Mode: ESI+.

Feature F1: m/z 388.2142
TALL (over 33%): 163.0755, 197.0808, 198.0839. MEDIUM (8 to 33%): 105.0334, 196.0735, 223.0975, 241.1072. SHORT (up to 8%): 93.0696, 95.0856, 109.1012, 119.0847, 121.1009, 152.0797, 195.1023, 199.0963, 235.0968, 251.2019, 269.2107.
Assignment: Tentative composition C22H30NO5+. This scan alone may not settle the call. RT = 5.3 min.
Peaks: 251.2019 = C16H27O2+; 241.1072 = C12H17O5+; 235.0968 = C13H15O4+; 223.0975 = C12H15O4+; 199.0963 = C10H15O4+; 197.0808 = C10H13O4+; 196.0735 = C10H12O4+•; 195.1023 = C11H15O3+; 163.0755 = C10H11O2+; 121.1009 = C9H13+; 119.0847 = C9H11+; 109.1012 = C8H13+; 105.0334 = C7H5O+; 95.0856 = C7H11+; 93.0696 = C7H9+

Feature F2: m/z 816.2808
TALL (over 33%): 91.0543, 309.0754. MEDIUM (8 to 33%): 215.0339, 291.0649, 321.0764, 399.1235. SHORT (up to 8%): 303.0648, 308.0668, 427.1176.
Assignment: Tentative composition C50H42NO10+. RT = 5.3 min.
Peaks: 399.1235 = C25H19O5+; 321.0764 = C19H13O5+; 309.0754 = C18H13O5+; 291.0649 = C18H11O4+; 215.0339 = C12H7O4+; 91.0543 = C7H7+
Chance of each structure for C50H38O10 [M+NH4]+: O=C(Cc1ccccc1)Oc1c(OC(=O)Cc2ccccc2)c(-c2ccc(O)cc2)c(OC(=O)Cc2ccccc2)c(OC(=O)Cc2ccccc2)c1-c1ccc(O)cc1 45%; not listed 55%

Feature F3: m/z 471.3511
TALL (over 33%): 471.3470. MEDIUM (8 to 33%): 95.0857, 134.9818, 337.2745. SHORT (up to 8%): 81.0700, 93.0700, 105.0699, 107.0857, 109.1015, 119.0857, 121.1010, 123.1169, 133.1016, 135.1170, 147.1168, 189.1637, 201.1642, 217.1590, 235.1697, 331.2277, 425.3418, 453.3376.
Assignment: Small ions: 147.1168 C11H15+, 135.1170 C10H15+, 133.1016 C10H13+, 123.1169 C9H15+, 121.1010 C9H13+, 119.0857 C9H11+, 109.1015 C8H13+, 107.0857 C8H11+, 105.0699 C8H9+, 95.0857 C7H11+, 93.0700 C7H9+, 81.0700 C6H9+. No confident formula. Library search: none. RT = 5.2 min

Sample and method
Organism or sample type: Cucumis melo
Mass spectrometer: Q Exactive
Material: root
Treatment: uninoculated control
Project: bacterized plants
